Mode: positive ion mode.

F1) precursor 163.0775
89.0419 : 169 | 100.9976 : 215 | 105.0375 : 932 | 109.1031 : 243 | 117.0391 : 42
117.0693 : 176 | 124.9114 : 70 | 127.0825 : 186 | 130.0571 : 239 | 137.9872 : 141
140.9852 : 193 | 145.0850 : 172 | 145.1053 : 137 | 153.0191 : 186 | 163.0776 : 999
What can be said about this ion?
Composition C10H11O2+; not identified further. This scan alone may not settle the call. Some main peaks are unassigned, so the spectrum may be mixed. Eluted at 3.4 min.

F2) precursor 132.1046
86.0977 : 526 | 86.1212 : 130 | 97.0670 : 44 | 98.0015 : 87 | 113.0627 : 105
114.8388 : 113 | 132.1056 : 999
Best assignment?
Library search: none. No formula scored well. Low-mass fragments fit 86.0977 C5H12N+. Eluted at 3.4 min.

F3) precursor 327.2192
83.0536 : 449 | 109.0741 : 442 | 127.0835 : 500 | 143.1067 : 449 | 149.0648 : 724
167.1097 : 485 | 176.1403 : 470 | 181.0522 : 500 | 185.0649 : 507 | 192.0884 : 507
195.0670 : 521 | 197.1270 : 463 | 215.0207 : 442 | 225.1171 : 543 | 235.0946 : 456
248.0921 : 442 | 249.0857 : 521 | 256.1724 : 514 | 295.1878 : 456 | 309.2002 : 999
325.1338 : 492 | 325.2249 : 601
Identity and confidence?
Best ion formula, uncertain: C18H31O5+. This scan alone may not settle the call. Some main peaks are unassigned, so the spectrum may be mixed. Eluted at 3.4 min.

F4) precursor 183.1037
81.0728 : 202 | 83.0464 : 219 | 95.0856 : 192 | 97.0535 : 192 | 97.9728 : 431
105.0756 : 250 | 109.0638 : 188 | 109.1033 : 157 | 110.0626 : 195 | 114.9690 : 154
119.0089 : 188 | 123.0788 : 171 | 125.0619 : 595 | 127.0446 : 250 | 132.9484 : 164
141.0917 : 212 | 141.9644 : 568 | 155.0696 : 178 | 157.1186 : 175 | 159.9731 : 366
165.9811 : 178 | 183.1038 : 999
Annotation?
Best ion formula, uncertain: C10H15O3+. Some main peaks are unassigned, so the spectrum may be mixed. Eluted at 3.5 min.

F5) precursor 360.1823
99.0849 : 59 | 104.0793 : 52 | 105.0351 : 506 <C7H5O+> | 106.0403 : 70 | 153.8761 : 54
155.1040 : 50 | 163.0778 : 999 <C10H11O2+ (loss of C10H15NO3)> | 164.0817 : 138 | 167.0722 : 51 <C9H11O3+ (loss of C11H15NO2)> | 171.1190 : 54 <C13H15+ (loss of C7H11NO5)>
191.0703 : 73 <C11H11O3+ (loss of C9H15NO2)> | 217.0776 : 52 | 237.1104 : 49 | 245.0766 : 52 | 307.2057 : 48
313.1257 : 52 | 324.1824 : 48 | 325.2034 : 55 | 327.2193 : 62 | 341.2226 : 76
343.1178 : 69 | 351.6599 : 59
What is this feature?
Best ion formula, uncertain: C20H26NO5+. Eluted at 3.4 min.

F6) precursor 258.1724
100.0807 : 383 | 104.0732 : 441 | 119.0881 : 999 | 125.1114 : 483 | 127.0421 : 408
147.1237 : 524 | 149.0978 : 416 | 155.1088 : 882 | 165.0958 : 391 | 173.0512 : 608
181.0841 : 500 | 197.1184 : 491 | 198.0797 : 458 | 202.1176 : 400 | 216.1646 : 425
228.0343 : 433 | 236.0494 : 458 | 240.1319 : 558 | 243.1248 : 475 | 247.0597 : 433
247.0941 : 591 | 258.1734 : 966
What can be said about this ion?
Best ion formula, uncertain: C13H24NO4+. This scan alone may not settle the call. Some main peaks are unassigned, so the spectrum may be mixed. Eluted at 3.5 min.

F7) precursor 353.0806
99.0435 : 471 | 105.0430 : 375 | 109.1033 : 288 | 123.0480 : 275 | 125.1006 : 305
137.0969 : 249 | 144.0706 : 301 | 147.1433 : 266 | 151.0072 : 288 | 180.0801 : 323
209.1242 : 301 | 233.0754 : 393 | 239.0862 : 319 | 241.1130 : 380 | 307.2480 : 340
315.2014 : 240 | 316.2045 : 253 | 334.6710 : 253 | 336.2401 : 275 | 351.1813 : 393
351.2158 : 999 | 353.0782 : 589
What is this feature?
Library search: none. No formula scored well. Low-mass fragments fit 109.1033 C8H13+. Eluted at 3.5 min.

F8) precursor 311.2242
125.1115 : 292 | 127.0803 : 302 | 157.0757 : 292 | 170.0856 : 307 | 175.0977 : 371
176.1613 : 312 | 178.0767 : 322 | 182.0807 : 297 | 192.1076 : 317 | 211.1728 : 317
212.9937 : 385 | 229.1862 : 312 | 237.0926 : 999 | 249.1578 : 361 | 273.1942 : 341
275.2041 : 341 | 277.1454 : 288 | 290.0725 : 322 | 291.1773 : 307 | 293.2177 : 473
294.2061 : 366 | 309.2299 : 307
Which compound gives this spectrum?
Best ion formula, uncertain: C18H31O4+. This scan alone may not settle the call. Some main peaks are unassigned, so the spectrum may be mixed. Eluted at 3.6 min.

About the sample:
Sample origin: Homo sapiens
Instrument: maXis
Preparation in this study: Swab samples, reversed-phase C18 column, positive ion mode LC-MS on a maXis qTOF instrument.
Material: skin swab, foot
Method: C18 column, positive mode, maXis
Dataset: Surferbiome Morocco
